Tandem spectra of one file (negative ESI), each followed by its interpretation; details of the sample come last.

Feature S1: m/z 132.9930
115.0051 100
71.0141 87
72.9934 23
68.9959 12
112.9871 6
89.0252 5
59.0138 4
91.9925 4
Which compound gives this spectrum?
Low-mass fragments fit 71.0141 C3H3O2-. Formula: undetermined. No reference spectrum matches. The spectrum may be mixed. Elutes at 368 s. CE 53.

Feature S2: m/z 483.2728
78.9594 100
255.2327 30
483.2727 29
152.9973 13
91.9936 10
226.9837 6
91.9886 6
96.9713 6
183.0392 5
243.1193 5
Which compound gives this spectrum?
A weak lead: LPG 16:0, C22H45O9P, [M-H]-. Elutes at 395 s. CE 53.
Peak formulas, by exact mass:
- 78.9594 O3P-
- 255.2327 C16H31O2-
- 483.2727 precursor

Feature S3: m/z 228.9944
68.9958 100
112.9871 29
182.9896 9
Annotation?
Best ion formula, uncertain: C4H3F6O4-. Elutes at 371 s. CE 53.
Peak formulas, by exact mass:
- 68.9958 CF3-
- 182.9896 C3HF6O2-

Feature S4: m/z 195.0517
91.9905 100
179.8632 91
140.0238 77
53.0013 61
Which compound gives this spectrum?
Best ion formula, uncertain: C6H11O7-. This scan alone may not settle the call. Much of the strong signal is not assigned to this ion. Elutes at 369 s. CE 53.

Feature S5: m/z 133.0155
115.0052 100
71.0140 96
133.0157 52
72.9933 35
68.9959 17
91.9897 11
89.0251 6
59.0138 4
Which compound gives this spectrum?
Best ion formula, uncertain: C5HN4O-. This scan alone may not settle the call. Elutes at 381 s. CE 53.

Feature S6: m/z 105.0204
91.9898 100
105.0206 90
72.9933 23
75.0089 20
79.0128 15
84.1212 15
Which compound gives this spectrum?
Precursor loses CH2O to 75.0089, CH4O to 72.9933. Low-mass fragments fit 75.0089 C2H3O3-, 72.9933 C2HO3-. Formula: undetermined. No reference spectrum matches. Elutes at 385 s. CE 53.

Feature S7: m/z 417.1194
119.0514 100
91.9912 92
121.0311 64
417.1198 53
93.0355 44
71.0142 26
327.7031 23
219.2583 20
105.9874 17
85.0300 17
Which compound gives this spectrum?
Ion formula C21H21O9-; adduct and structure open. This scan alone may not settle the call. Elutes at 375 s. CE 53.

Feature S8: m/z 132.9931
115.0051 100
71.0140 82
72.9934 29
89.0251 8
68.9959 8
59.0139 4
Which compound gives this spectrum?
Low-mass fragments fit 71.0140 C3H3O2-. Formula: undetermined. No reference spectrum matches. The spectrum may be mixed. Elutes at 392 s. CE 53.

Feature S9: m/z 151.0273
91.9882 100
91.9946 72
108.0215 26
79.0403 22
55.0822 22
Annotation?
Precursor loses HNCO to 108.0215. Formula: undetermined. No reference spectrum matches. Elutes at 392 s. CE 53.

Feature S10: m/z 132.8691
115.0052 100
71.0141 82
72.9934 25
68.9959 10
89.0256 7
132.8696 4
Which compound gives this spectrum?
Formula: undetermined. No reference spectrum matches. The spectrum may be mixed. Elutes at 375 s. CE 53.

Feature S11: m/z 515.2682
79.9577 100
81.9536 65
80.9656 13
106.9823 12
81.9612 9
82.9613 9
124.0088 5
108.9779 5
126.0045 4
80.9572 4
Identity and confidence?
Best ion formula, uncertain: C26H43O8S-. The spectrum may be mixed. Elutes at 365 s. CE 53.
Possible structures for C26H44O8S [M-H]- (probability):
- CC(CCC(=O)OCCS(=O)(=O)O)C1CCC2C3C(O)CC4CC(O)CCC4(C)C3CC(O)C12C 0.22
- CC(CCC(=O)OCCS(=O)(=O)O)C1CCC2C3C(O)C(O)C4CC(O)CCC4(C)C3CCC12C (in silico) 0.03
- other 0.75
Peak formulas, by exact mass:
- 80.9656 HO3S-
- 108.9779 CHO6-

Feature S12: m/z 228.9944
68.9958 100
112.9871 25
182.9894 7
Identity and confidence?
Best ion formula, uncertain: C4H3F6O4-. Elutes at 394 s. CE 53.
Peak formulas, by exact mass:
- 68.9958 CF3-
- 182.9894 C3HF6O2-

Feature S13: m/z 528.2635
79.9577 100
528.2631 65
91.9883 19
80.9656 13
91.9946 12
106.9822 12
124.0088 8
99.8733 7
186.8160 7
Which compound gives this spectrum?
Candidate ion formulas, none certain: C26H42NO8S- (42% of fragment height). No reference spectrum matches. Elutes at 369 s. CE 53.

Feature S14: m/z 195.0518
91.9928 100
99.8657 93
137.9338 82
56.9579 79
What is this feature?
Best ion formula, uncertain: C6H11O7-. This scan alone may not settle the call. Much of the strong signal is not assigned to this ion. Elutes at 391 s. CE 53.

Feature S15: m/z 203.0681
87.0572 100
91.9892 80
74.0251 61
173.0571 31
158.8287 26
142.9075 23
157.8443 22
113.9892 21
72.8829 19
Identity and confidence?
Best ion formula, uncertain: C7H11N2O5-. Class: Carboxylic acids and derivatives. This scan alone may not settle the call. Elutes at 368 s. CE 53.
Possible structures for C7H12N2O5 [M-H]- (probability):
- 2-[[(2S)-2-acetamido-3-hydroxypropanoyl]amino]acetic acid, CC(=O)NC(CO)C(=O)NCC(=O)O 0.16
- other 0.84
Peak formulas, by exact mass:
- 74.0251 C2H4NO2-
- 87.0572 C3H7N2O-
- 173.0571 C6H9N2O4-

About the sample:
Acquired on: Thermo Q Exactive Orbitrap
Study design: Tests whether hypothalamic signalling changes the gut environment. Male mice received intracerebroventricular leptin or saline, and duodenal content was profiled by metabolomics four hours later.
Run type: pooled QC
Run details: chromatography: HILIC; Merck SeQuant ZIC-HILIC (150 x 2.1 mm, 5 µm); treatment group: Quality Control; sample source: Quality Control; material: Duodenum
Dataset: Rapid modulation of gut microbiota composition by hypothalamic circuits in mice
